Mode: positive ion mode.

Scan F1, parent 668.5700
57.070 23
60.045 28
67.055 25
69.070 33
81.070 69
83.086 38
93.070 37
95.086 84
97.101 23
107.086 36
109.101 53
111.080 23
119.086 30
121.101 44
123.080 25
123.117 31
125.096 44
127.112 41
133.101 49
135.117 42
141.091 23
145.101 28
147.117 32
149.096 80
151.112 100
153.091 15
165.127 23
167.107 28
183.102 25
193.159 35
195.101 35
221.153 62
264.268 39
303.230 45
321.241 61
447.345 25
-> Fragments with one fitting formula: 147.117 C11H15+, 145.101 C11H13+, 123.117 C9H15+, 119.086 C9H11+, 109.101 C8H13+, 107.086 C8H11+, 97.101 C7H13+, 95.086 C7H11+, 93.070 C7H9+, 83.086 C6H11+, 81.070 C6H9+, 69.070 C5H9+, 67.055 C5H7+, 60.045 C2H6NO+, 57.070 C4H9+. Candidate ion formulas, none certain: C35H79N3O6P+ (100% of fragment height). RT 6.6 min.

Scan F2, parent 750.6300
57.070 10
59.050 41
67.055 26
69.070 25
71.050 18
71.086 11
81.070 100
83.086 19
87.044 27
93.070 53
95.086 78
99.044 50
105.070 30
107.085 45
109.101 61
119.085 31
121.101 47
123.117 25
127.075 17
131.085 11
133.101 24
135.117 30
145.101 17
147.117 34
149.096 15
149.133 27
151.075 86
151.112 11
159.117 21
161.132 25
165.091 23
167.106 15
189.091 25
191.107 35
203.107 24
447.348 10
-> Fragments with one fitting formula: 161.132 C12H17+, 159.117 C12H15+, 149.133 C11H17+, 147.117 C11H15+, 145.101 C11H13+, 131.085 C10H11+, 123.117 C9H15+, 119.085 C9H11+, 109.101 C8H13+, 107.085 C8H11+, 105.070 C8H9+, 95.086 C7H11+, 93.070 C7H9+, 87.044 C4H7O2+, 83.086 C6H11+, 81.070 C6H9+, 71.086 C5H11+, 69.070 C5H9+, 67.055 C5H7+, 59.050 C3H7O+, 57.070 C4H9+. Candidate ion formulas, none certain: C49H85NO2P+ (100% of fragment height). RT 6.6 min.

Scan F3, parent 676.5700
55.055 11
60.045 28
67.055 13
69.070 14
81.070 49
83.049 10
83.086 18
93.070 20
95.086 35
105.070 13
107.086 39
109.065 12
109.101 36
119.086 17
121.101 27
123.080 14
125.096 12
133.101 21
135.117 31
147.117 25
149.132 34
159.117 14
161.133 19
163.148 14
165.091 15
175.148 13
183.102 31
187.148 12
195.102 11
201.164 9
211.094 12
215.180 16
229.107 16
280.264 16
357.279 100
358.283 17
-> Candidate ion formulas, none certain: C38H78NO8+ (96% of fragment height). Assuming C38H78NO8+: fragments: 357.279 C24H37O2+, 280.264 C18H34NO+, 229.107 C11H17O5+, 215.180 C16H23+, 201.164 C15H21+, 195.102 C11H15O3+, 187.148 C14H19+, 183.102 C10H15O3+, 175.148 C13H19+, 165.091 C10H13O2+, 163.148 C12H19+, 161.133 C12H17+, 159.117 C12H15+, 149.132 C11H17+, 147.117 C11H15+, 125.096 C8H13O+, 123.080 C8H11O+, 119.086 C9H11+, 109.101 C8H13+, 109.065 C7H9O+, 107.086 C8H11+, 105.070 C8H9+, 95.086 C7H11+, 93.070 C7H9+, 83.086 C6H11+, 83.049 C5H7O+, 81.070 C6H9+, 69.070 C5H9+, 67.055 C5H7+, 60.045 C2H6NO+, 55.055 C4H7+. RT 6.6 min.

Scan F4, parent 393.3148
55.055 1
57.070 5 C4H9+
67.055 1
69.070 32 C5H9+
70.073 1
81.070 3 C6H9+
83.086 9 C6H11+
93.070 1
95.085 3 C7H11+
97.065 1
107.085 2
109.101 6 C8H13+
121.101 2
123.117 3 C9H15+
125.132 2
157.101 2
171.117 1
173.096 3 C12H13O+
183.116 3 C14H15+
197.133 1
199.112 3 C14H15O+
201.128 1
209.133 1
211.147 2 C16H19+
214.135 1
215.143 2
223.149 2
224.155 1
227.143 2
241.158 2
253.159 5 C18H21O+
267.174 6 C19H23O+
268.182 60 C19H24O+•
269.187 9
335.275 1
393.315 100 precursor
-> [M+H]+ of C28H40O; best candidate, uncertain: Ergosta-4,6,8(14),22-tetraen-3-one, CC(C)C(C)C=CC(C)C1CCC2=C3C=CC4=CC(=O)CCC4(C)C3CCC21C. Estimated probability 0.68. RT 6.6 min.
Structure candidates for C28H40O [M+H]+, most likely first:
Ergosta-4,6,8(14),22-tetraen-3-one, CC(C)C(C)C=CC(C)C1CCC2=C3C=CC4=CC(=O)CCC4(C)C3CCC21C, p=68%
not listed, p=32%

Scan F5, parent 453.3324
51.921 1
55.055 2
57.034 9 C3H5O+
57.070 4
59.050 2
60.081 2
67.055 2
71.086 4
81.070 3
85.029 14 C4H5O2+
85.101 2
95.085 4
97.101 2
105.071 2
109.101 2
133.101 3
137.848 2
155.011 3
157.122 2
183.042 9 C10H8NaO2+
183.056 2
187.037 100 C9H8NaO3+
187.074 2
219.058 2
327.287 2
453.333 26 precursor
-> Ion formula probably C28H46NaO3+. Estimated probability 0.68. RT 6.6 min.
Structure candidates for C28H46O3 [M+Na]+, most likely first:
Cc1cc(O)c(C=O)c2c1OC(C)(CCCC(C)CCCC(C)CCCC(C)C)CC2, p=18%
CC1=C(C)C2=C(CCC(C)(CCCC(C)CCCC(C)CCCC(C)C)O2)C(=O)C1=O, p=10%
Cc1c(O)cc2c(c1C=O)OC(C)(CCCC(C)CCCC(C)CCCC(C)C)CC2, p=7%
CC(=CCC1=C(O)C(C)=C(C)C(=O)C1=O)CCCC(C)CCCC(C)CCCC(C)C, p=6%
CC(=O)c1c(O)ccc2c1OC(C)(CCCC(C)CCCC(C)CCCC(C)C)CC2, p=5%
not listed, p=54%

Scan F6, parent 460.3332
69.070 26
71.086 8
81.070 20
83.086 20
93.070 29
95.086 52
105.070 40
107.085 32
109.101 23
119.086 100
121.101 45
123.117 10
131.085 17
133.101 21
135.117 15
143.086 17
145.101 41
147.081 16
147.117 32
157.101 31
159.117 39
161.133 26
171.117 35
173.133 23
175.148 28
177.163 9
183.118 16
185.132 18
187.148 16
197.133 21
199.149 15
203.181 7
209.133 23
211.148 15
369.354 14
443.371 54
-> Fragments with one fitting formula: 173.133 C13H17+, 171.117 C13H15+, 161.133 C12H17+, 159.117 C12H15+, 157.101 C12H13+, 147.117 C11H15+, 145.101 C11H13+, 143.086 C11H11+, 131.085 C10H11+, 123.117 C9H15+, 119.086 C9H11+, 109.101 C8H13+, 107.085 C8H11+, 105.070 C8H9+, 95.086 C7H11+, 93.070 C7H9+, 83.086 C6H11+, 81.070 C6H9+, 71.086 C5H11+, 69.070 C5H9+. RT 6.6 min.

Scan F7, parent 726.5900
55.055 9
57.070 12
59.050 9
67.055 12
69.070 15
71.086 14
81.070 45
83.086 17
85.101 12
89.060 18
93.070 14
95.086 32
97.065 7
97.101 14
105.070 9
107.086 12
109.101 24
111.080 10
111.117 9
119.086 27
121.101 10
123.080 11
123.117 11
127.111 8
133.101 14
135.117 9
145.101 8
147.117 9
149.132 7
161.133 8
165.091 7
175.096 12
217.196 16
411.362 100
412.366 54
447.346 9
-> Fragments with one fitting formula: 161.133 C12H17+, 149.132 C11H17+, 147.117 C11H15+, 145.101 C11H13+, 123.117 C9H15+, 119.086 C9H11+, 111.117 C8H15+, 109.101 C8H13+, 107.086 C8H11+, 105.070 C8H9+, 97.101 C7H13+, 95.086 C7H11+, 93.070 C7H9+, 89.060 C4H9O2+, 85.101 C6H13+, 83.086 C6H11+, 81.070 C6H9+, 71.086 C5H11+, 69.070 C5H9+, 67.055 C5H7+, 59.050 C3H7O+, 57.070 C4H9+, 55.055 C4H7+. Possible markers: 89.060 (polyethylene glycol unit). RT 6.6 min.

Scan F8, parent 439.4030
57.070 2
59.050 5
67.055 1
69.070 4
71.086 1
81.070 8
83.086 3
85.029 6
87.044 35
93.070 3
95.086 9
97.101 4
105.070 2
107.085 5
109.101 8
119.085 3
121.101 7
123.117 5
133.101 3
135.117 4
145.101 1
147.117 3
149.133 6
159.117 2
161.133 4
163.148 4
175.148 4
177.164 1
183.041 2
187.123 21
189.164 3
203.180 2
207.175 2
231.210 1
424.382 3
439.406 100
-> Fragments with one fitting formula: 163.148 C12H19+, 161.133 C12H17+, 159.117 C12H15+, 149.133 C11H17+, 147.117 C11H15+, 123.117 C9H15+, 119.085 C9H11+, 109.101 C8H13+, 107.085 C8H11+, 105.070 C8H9+, 97.101 C7H13+, 95.086 C7H11+, 93.070 C7H9+, 87.044 C4H7O2+, 85.029 C4H5O2+, 83.086 C6H11+, 81.070 C6H9+, 69.070 C5H9+, 59.050 C3H7O+, 57.070 C4H9+. RT 6.7 min.

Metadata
Species: Homo sapiens
Mass spectrometer: Q Exactive
Extract: ethanol-water (9:1)
Material: feces
Method: C18 positive ESI, Q Exactive
Clinical group: healthy
Dataset: Amerindians UrbanizationGradient
Accession: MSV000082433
